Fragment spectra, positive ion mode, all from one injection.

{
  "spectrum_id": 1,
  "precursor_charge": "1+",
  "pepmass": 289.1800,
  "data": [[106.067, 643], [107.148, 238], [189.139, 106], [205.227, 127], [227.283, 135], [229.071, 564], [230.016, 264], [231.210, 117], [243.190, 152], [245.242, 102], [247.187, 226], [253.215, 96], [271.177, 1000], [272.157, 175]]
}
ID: Ion formula probably C18H25O3+. A better scan would help confirm this. Some main peaks are unassigned, so the spectrum may be mixed. Elutes at 82.2 min.

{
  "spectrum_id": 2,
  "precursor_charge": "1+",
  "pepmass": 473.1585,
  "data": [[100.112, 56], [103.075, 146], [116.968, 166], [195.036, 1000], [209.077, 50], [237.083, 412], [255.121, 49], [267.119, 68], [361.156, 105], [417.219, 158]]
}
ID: Fragments with one fitting formula: 103.075 C5H11O2+, 100.112 C6H14N+. No formula scored well. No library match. Elutes at 82.4 min.

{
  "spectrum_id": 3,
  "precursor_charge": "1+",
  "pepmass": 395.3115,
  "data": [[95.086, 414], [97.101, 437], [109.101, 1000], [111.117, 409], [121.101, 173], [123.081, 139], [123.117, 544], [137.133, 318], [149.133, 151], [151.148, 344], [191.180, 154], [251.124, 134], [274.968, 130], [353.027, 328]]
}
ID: Fragments with one fitting formula: 151.148 C11H19+, 149.133 C11H17+, 137.133 C10H17+, 123.117 C9H15+, 121.101 C9H13+, 111.117 C8H15+, 109.101 C8H13+, 97.101 C7H13+, 95.086 C7H11+. No formula scored well. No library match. Elutes at 84.2 min.

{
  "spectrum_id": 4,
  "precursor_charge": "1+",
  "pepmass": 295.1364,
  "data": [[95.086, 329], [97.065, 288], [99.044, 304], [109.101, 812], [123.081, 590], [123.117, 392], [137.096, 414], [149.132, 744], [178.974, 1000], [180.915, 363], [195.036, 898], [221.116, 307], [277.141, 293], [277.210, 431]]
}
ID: Fragments with one fitting formula: 149.132 C11H17+, 123.117 C9H15+, 109.101 C8H13+, 97.065 C6H9O+, 95.086 C7H11+. No formula scored well. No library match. Elutes at 83.7 min.

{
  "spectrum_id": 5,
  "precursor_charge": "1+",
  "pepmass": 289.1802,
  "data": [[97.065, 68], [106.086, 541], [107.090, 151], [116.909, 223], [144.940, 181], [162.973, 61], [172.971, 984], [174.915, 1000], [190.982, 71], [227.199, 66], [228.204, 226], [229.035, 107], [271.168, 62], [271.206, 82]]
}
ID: Fragments with one fitting formula: 97.065 C6H9O+. No formula scored well. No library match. Elutes at 86.9 min.

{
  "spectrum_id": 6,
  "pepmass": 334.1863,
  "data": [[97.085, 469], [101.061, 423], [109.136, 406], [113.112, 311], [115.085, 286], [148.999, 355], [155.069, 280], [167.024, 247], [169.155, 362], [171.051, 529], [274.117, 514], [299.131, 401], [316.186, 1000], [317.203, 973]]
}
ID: No formula scored well. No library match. Elutes at 88.8 min.

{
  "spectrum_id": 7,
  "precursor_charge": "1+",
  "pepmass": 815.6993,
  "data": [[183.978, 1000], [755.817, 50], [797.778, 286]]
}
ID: Ion formula probably C47H96N2O6P+. A better scan would help confirm this. Elutes at 90.0 min.

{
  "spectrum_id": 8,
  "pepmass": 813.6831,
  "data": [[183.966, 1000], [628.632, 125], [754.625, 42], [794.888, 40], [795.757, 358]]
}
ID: Ion formula probably C47H94N2O6P+. A better scan would help confirm this. Elutes at 81.7 min.

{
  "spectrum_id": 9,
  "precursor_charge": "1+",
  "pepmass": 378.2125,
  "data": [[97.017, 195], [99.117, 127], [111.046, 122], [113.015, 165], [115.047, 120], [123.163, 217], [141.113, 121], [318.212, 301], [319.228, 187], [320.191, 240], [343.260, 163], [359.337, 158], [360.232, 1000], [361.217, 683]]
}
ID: Fragments with one fitting formula: 141.113 C6H13N4+, 99.117 C7H15+. No formula scored well. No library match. Elutes at 86.3 min.

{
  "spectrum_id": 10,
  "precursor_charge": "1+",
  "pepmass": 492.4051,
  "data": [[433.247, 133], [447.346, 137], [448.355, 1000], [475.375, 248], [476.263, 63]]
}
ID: Ion formula probably C30H54NO4+. Elutes at 89.2 min.
Peak formulas, by exact mass: 447.346 C28H47O4+ loss of C2H7N; 448.355 C28H48O4+•

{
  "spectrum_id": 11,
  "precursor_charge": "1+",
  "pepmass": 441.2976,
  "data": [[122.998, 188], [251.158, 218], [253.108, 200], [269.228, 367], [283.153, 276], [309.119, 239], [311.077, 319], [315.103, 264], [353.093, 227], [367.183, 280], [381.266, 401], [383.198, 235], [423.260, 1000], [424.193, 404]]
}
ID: Ion formula probably C26H42NaO4+. A better scan would help confirm this. Elutes at 89.0 min.

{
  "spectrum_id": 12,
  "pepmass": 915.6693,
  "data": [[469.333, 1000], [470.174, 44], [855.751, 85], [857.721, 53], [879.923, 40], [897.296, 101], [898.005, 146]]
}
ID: Ion formula probably C56H92NaO8+. Elutes at 84.0 min.
Peak formulas, by exact mass: 469.333 C30H45O4+

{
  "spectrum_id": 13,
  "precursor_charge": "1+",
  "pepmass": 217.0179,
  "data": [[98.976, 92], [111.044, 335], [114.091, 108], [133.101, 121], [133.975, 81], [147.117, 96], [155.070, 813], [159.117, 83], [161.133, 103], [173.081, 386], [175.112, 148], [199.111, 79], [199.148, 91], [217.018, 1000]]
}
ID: Fragments with one fitting formula: 111.044 C6H7O2+. No formula scored well. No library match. Elutes at 90.0 min.

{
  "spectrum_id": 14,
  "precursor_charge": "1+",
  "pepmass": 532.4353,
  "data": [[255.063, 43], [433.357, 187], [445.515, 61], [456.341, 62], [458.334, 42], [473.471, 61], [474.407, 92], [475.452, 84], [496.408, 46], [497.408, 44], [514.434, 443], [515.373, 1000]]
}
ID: Ion formula probably C33H58NO4+. Some main peaks are unassigned, so the spectrum may be mixed. Elutes at 89.1 min.

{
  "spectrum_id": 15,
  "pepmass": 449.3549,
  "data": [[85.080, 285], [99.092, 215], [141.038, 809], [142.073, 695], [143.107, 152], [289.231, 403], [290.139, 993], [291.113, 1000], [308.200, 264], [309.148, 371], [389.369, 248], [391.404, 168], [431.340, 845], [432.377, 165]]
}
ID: Fragments with one fitting formula: 143.107 C8H15O2+, 99.092 C5H11N2+. No formula scored well. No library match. Elutes at 81.4 min.

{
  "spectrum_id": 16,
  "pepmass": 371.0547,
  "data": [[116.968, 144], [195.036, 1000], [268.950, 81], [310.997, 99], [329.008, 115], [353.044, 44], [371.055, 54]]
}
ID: Reads as metal adduct ion. Elutes at 83.5 min.

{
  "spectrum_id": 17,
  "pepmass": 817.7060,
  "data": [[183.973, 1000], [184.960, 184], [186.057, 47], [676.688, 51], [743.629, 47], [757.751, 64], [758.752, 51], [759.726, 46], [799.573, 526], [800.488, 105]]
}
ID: Ion formula probably C47H96N2O6P+. What was isolated is the M+2 isotope of that ion. Elutes at 80.9 min.

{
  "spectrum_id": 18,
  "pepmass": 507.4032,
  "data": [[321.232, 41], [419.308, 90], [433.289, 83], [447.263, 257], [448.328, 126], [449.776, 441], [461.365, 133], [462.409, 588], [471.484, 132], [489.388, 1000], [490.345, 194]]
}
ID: Ion formula probably C31H55O5+. Elutes at 83.5 min.

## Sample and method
Organism or sample type: Mus musculus
Instrument: LTQ Orbitrap Velos Pro
Sample: method: lipidomics LC-MS/MS positive mode, LTQ Orbitrap Velos Pro; material: lung; time: 1 days
Dataset: Mouse lung lipidomics response to a wild type infectious clone of H7N9 Influenza virus and mutants
Repository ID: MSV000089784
